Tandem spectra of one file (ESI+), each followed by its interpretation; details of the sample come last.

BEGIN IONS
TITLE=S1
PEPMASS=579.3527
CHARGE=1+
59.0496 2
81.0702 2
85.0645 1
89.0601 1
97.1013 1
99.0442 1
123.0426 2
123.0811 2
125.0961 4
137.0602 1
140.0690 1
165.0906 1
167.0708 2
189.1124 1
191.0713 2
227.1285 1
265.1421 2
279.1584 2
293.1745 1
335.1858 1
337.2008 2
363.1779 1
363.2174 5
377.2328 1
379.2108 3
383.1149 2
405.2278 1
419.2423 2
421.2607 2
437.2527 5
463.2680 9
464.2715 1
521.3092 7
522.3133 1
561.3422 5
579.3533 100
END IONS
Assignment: Neutral losses: H2O to 561.3422. By mass alone: 125.0961 C8H13O+, 99.0442 C5H7O2+, 97.1013 C7H13+, 89.0601 C4H9O2+, 85.0645 C5H9O+, 81.0702 C6H9+, 59.0496 C3H7O+. tR 298 s.

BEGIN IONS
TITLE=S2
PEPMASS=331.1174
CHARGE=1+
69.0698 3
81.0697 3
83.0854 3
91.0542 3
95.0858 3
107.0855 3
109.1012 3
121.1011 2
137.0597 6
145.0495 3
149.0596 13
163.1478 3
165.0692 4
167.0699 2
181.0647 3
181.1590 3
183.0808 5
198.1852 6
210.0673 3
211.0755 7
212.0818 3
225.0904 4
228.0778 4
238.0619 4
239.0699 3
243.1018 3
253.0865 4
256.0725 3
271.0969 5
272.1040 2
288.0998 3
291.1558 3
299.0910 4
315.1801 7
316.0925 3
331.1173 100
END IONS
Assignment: Likely formula C18H18O6 ([M+H]+, ion C18H19O6+). tR 299 s.
Assigned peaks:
  m/z 69.0698 C5H9+
  m/z 81.0697 C6H9+
  m/z 83.0854 C6H11+
  m/z 91.0542 C7H7+
  m/z 95.0858 C7H11+
  m/z 107.0855 C8H11+
  m/z 109.1012 C8H13+
  m/z 121.1011 C9H13+
  m/z 137.0597 C8H9O2+
  m/z 145.0495 C6H9O4+
  m/z 149.0596 C9H9O2+
  m/z 165.0692 C13H9+
  m/z 167.0699 C9H11O3+
  m/z 181.0647 C13H9O+
  m/z 183.0808 C13H11O+
  m/z 210.0673 C14H10O2+•
  m/z 211.0755 C14H11O2+
  m/z 225.0904 C15H13O2+
  m/z 228.0778 C14H12O3+•
  m/z 238.0619 C15H10O3+•
  m/z 239.0699 C15H11O3+ (C3H8O3 lost)
  m/z 243.1018 C15H15O3+ (C3H4O3 lost)
  m/z 253.0865 C16H13O3+ (C2H6O3 lost)
  m/z 256.0725 C15H12O4+•
  m/z 271.0969 C16H15O4+ (C2H4O2 lost)
  m/z 272.1040 C16H16O4+•
  m/z 288.0998 C16H16O5+•
  m/z 299.0910 C17H15O5+ (CH4O lost)
  m/z 331.1173 precursor
Possible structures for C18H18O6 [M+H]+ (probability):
  COc1cc(C(C=O)=Cc2cc(OC)c(O)c(OC)c2)ccc1O (in silico): 8%
  Dehydrodiveratraldehyde, COc1cc(C=O)cc(-c2cc(C=O)cc(OC)c2OC)c1OC: 3%
  not listed: 89%

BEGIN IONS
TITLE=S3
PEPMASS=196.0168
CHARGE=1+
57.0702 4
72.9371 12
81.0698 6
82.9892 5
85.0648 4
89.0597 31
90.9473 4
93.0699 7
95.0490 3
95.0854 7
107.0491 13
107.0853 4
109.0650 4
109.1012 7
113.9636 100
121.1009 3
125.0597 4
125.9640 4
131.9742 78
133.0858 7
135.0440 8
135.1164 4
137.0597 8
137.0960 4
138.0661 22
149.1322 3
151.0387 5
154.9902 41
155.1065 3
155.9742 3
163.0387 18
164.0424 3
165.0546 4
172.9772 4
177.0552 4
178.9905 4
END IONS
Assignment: Probably not a sample metabolite as such: iron adduct ion, FeC6H10N3O+. tR 300 s.

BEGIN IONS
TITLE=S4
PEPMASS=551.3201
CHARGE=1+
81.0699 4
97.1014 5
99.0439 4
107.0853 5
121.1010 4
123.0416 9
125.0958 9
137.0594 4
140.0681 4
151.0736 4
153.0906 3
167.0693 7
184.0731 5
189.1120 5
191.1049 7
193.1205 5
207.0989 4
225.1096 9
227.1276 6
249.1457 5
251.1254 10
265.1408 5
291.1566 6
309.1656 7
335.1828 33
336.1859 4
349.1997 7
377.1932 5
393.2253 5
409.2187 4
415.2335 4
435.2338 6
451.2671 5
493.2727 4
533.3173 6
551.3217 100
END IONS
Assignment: Ion formula probably C28H48NaO9+. tR 300 s.
Assigned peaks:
  m/z 81.0699 C6H9+
  m/z 97.1014 C7H13+
  m/z 99.0439 C5H7O2+
  m/z 107.0853 C8H11+
  m/z 121.1010 C9H13+
  m/z 123.0416 C5H8NaO2+
  m/z 125.0958 C8H13O+
  m/z 137.0594 C8H9O2+
  m/z 151.0736 C7H12NaO2+
  m/z 153.0906 C9H13O2+
  m/z 167.0693 C9H11O3+
  m/z 184.0731 C9H12O4+•
  m/z 189.1120 C9H17O4+
  m/z 191.1049 C10H16NaO2+
  m/z 193.1205 C10H18NaO2+
  m/z 207.0989 C10H16NaO3+
  m/z 225.1096 C10H18NaO4+
  m/z 227.1276 C12H19O4+
  m/z 249.1457 C13H22NaO3+
  m/z 251.1254 C12H20NaO4+
  m/z 265.1408 C13H22NaO4+
  m/z 291.1566 C15H24NaO4+
  m/z 335.1828 C17H28NaO5+
  m/z 349.1997 C20H29O5+
  m/z 377.1932 C19H30NaO6+
  m/z 393.2253 C20H34NaO6+
  m/z 409.2187 C20H34NaO7+
  m/z 415.2335 C21H35O8+
  m/z 435.2338 C22H36NaO7+
  m/z 451.2671 C23H40NaO7+
  m/z 551.3217 precursor

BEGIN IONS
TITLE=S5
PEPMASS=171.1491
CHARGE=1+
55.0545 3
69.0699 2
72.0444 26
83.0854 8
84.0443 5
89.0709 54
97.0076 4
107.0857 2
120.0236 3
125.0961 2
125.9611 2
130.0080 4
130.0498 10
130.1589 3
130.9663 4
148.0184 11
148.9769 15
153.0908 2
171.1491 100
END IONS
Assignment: Tentatively 3-Cyclohexyl-1,1-dimethylurea, CN(C)C(=O)NC1CCCCC1 or a related isomer (C9H18N2O, [M+H]+). tR 301 s.
Assigned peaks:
  m/z 55.0545 C4H7+
  m/z 69.0699 C5H9+
  m/z 72.0444 C3H6NO+ (C6H13N lost)
  m/z 83.0854 C6H11+ (C3H8N2O lost)
  m/z 84.0443 C4H6NO+ (C5H13N lost)
  m/z 89.0709 C3H9N2O+ (C6H10 lost)
  m/z 171.1491 precursor
Possible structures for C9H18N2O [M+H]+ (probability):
  3-Cyclohexyl-1,1-dimethylurea, CN(C)C(=O)NC1CCCCC1: 48%
  not listed: 52%

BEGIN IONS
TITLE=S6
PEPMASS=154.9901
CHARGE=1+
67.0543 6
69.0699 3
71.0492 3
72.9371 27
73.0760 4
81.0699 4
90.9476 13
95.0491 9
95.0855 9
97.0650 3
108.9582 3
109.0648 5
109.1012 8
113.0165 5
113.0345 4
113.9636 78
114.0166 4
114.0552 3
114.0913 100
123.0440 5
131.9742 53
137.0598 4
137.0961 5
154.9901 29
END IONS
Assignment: Probably not a sample metabolite as such: iron adduct ion, FeC4H7N2O+. This scan alone may not settle the call. tR 302 s.

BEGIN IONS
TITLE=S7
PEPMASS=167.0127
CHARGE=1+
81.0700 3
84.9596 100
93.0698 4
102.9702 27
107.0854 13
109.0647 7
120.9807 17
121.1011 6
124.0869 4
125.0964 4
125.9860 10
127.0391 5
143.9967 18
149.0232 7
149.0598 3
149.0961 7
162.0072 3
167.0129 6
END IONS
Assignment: Likely inorganic or metal-containing ion. tR 302 s.

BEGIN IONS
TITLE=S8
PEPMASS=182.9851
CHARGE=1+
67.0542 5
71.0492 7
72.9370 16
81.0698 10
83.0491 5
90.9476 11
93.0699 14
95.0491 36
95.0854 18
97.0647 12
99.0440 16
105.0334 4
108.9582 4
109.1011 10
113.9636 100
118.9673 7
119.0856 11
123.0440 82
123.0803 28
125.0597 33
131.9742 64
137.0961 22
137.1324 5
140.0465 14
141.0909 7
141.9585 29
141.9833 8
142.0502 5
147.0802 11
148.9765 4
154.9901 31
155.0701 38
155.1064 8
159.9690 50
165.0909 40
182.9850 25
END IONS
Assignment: Probably not a sample metabolite as such: iron adduct ion, FeC5H7N2O2+. tR 304 s.

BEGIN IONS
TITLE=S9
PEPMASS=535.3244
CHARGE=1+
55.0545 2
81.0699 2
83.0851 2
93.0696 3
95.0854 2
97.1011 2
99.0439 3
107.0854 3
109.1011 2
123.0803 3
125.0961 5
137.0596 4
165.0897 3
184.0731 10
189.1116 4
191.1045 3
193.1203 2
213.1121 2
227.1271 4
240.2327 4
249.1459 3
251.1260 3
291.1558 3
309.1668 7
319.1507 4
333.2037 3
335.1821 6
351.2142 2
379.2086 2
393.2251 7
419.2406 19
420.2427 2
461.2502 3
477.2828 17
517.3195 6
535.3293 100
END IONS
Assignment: By mass alone: 137.0596 C8H9O2+, 125.0961 C8H13O+, 123.0803 C8H11O+, 109.1011 C8H13+, 107.0854 C8H11+, 99.0439 C5H7O2+, 97.1011 C7H13+, 95.0854 C7H11+, 93.0696 C7H9+, 83.0851 C6H11+, 81.0699 C6H9+, 55.0545 C4H7+. Candidate ion formulas, none certain: C28H48NaO8+ 0.17. tR 307 s.

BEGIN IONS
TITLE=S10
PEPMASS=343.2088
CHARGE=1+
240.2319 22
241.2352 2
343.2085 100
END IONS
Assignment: Composition C16H32NaO6+; not identified further. This ion alone may not settle the call. tR 310 s.

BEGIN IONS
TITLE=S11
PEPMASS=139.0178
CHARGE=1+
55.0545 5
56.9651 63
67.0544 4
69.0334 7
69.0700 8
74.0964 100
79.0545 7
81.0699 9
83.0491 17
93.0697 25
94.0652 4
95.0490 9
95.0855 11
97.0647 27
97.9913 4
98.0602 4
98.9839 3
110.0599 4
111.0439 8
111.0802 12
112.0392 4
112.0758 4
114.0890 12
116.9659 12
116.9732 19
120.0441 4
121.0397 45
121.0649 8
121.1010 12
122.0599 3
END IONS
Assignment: No annotation. tR 315 s.

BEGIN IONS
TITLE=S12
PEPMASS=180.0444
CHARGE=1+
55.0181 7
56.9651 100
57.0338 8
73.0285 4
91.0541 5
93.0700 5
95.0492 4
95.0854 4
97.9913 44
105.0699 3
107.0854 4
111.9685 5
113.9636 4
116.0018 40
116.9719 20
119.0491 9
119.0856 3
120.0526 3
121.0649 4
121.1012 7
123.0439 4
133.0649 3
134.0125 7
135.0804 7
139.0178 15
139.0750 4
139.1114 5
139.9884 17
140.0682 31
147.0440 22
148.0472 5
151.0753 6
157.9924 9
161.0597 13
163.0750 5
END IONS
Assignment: By mass alone: 57.0338 C3H5O+, 55.0181 C3H3O+. tR 315 s.

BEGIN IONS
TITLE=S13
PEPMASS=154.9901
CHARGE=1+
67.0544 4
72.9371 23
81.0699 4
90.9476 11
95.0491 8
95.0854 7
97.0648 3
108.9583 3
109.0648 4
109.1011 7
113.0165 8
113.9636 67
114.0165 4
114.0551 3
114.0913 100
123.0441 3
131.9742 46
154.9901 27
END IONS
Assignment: Probably not a sample metabolite as such: iron adduct ion, FeC4H7N2O+. This scan alone may not settle the call. tR 316 s.

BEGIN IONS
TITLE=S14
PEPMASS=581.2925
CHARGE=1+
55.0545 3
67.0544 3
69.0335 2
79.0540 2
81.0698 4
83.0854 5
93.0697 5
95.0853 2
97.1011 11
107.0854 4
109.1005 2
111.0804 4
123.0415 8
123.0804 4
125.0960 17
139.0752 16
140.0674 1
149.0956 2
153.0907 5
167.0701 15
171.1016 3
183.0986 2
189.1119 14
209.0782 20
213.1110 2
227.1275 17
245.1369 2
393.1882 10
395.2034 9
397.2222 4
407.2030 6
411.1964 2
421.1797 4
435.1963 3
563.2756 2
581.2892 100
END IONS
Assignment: By mass alone: 171.1016 C9H15O3+, 149.0956 C10H13O+, 125.0960 C8H13O+, 123.0804 C8H11O+, 111.0804 C7H11O+, 107.0854 C8H11+, 97.1011 C7H13+, 95.0853 C7H11+, 93.0697 C7H9+, 83.0854 C6H11+, 81.0698 C6H9+, 79.0540 C6H7+, 69.0335 C4H5O+, 67.0544 C5H7+, 55.0545 C4H7+. tR 319 s.

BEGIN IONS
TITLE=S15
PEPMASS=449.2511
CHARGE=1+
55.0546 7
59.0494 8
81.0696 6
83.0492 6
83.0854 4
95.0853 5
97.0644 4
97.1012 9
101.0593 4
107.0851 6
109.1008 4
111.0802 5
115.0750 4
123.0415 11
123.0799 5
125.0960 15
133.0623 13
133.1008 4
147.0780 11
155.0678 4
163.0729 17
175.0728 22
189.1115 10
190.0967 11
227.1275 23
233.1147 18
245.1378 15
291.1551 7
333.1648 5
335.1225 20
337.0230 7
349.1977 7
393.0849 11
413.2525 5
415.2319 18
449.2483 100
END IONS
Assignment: Likely formula C23H38O7 ([M+Na]+, ion C23H38NaO7+). tR 319 s.
Assigned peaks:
  m/z 55.0546 C4H7+
  m/z 59.0494 C3H7O+
  m/z 81.0696 C6H9+
  m/z 83.0492 C5H7O+
  m/z 83.0854 C6H11+
  m/z 95.0853 C7H11+
  m/z 97.0644 C6H9O+
  m/z 97.1012 C7H13+
  m/z 101.0593 C5H9O2+
  m/z 107.0851 C8H11+
  m/z 109.1008 C8H13+
  m/z 111.0802 C7H11O+
  m/z 115.0750 C6H11O2+
  m/z 123.0415 C5H8NaO2+
  m/z 123.0799 C8H11O+
  m/z 125.0960 C8H13O+
  m/z 133.0623 C7H10NaO+
  m/z 133.1008 C10H13+
  m/z 147.0780 C8H12NaO+
  m/z 155.0678 C6H12NaO3+
  m/z 163.0729 C8H12NaO2+
  m/z 175.0728 C9H12NaO2+
  m/z 189.1115 C9H17O4+
  m/z 227.1275 C12H19O4+
  m/z 233.1147 C12H18NaO3+
  m/z 245.1378 C12H21O5+
  m/z 349.1977 C18H30NaO5+
  m/z 413.2525 C22H37O7+ (CHNa lost)
  m/z 449.2483 precursor

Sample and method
Source given for the study: built environment
Acquired on: Q Exactive
Study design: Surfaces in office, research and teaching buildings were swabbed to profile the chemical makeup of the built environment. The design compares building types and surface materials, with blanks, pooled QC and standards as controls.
Material: plastic surface swab
Setting: research building
Surface location: 1st floor directory by grand staircase
Method: C18 positive ESI Q Exactive Plus
Extract: 50% ethanol
Data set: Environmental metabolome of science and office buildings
Tags: built environment
MassIVE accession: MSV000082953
